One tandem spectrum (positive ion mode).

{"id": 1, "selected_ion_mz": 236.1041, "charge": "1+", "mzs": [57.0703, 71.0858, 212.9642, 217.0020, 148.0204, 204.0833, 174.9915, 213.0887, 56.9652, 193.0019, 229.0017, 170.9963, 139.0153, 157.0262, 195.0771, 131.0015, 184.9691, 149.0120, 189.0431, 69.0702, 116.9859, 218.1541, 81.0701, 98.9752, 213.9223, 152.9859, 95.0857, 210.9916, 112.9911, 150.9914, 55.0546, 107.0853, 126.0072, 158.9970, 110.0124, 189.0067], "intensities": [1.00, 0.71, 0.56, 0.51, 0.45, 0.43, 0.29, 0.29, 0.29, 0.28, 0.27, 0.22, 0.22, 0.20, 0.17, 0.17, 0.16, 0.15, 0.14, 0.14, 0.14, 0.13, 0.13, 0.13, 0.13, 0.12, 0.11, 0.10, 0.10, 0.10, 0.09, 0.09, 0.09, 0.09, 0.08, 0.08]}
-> Neutral losses: C2H8NO4P to 95.0857. Low-mass fragments fit 107.0853 C8H11+, 95.0857 C7H11+, 81.0701 C6H9+, 71.0858 C5H11+, 69.0702 C5H9+, 57.0703 C4H9+, 55.0546 C4H7+. RT 4.3 min.

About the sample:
Organism or sample type: Homo sapiens
Mass spectrometer: Q Exactive
Study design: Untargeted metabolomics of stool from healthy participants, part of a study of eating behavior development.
Method: C18 RP-UHPLC, Q Exactive, positive mode
Clinical group: healthy
Extract: ethanol-water (9:1)
Material: stool
Dataset: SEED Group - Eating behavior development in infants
